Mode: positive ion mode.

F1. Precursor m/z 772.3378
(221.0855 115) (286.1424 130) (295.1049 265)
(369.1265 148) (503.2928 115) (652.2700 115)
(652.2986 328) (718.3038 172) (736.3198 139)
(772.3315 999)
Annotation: Losses from the precursor: 2 H2O to 736.3198, 3 H2O to 718.3038. No confident formula. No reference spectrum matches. Elutes at 436 s.

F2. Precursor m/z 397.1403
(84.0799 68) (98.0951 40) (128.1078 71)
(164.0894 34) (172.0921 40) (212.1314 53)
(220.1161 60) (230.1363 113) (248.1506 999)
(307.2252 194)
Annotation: By mass alone: 84.0799 C5H10N+. Formula candidates: C18H25N2O6S+ (score 0.10, explains 83%). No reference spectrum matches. Elutes at 437 s.

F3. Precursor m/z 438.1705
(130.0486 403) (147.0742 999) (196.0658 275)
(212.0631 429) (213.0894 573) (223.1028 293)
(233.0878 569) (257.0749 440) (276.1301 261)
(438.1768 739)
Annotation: By mass alone: 147.0742 C5H11N2O3+. No confident formula. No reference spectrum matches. Elutes at 435 s.

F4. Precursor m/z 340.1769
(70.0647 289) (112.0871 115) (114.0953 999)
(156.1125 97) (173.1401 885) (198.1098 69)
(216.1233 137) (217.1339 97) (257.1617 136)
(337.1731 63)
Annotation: By mass alone: 70.0647 C4H8N+. No confident formula. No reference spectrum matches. Elutes at 437 s.

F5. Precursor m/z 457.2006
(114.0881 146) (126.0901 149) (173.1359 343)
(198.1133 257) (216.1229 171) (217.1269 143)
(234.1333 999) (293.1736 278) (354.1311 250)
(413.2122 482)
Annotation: Losses from the precursor: CO2 to 413.2122. No confident formula. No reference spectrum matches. Elutes at 438 s.

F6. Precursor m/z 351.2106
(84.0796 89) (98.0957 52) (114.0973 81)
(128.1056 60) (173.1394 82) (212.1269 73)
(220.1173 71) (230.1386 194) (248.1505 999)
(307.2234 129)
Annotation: Losses from the precursor: CO2 to 307.2234. By mass alone: 98.0957 C6H12N+, 84.0796 C5H10N+. Formula candidates: C15H31N2O7+ (score 0.08, explains 86%). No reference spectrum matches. Elutes at 437 s.

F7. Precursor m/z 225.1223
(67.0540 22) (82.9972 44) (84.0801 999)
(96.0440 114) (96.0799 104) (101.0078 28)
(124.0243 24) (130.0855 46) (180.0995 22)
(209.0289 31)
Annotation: Losses from the precursor: C5H7NO3 to 96.0799. The ion is C11H17N2O3+. Class: Carboxylic acids and derivatives. Elutes at 440 s.
Ranked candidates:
- 2-amino-6-(3-hydroxypyridin-1-ium-1-yl)hexanoic acid, NC(CCCC[n+]1cccc(O)c1)C(=O)O as [M]+: 0.22
- NC(CCCCn1ccc(=O)cc1)C(=O)O as [M+H]+ (in silico): 0.06
- something else: 0.72

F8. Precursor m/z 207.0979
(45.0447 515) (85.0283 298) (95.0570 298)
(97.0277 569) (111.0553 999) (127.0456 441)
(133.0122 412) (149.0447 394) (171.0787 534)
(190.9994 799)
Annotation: Losses from the precursor: 2 H2O to 171.0787, C6H10O5 to 45.0447. No confident formula. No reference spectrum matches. Elutes at 441 s.

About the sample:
Preparation in this study: UPLC-QTOF-MS of vinegar, positive mode.
Study design: Metabolites in vinegar were profiled by UPLC-QTOF-MS.
Sample metadata: run type: pooled QC; method: positive mode UPLC-QTOF
Dataset: Analysis of metabolites in vinegar using UPLC-Qtof-MS
Tags: vinegar
Accession: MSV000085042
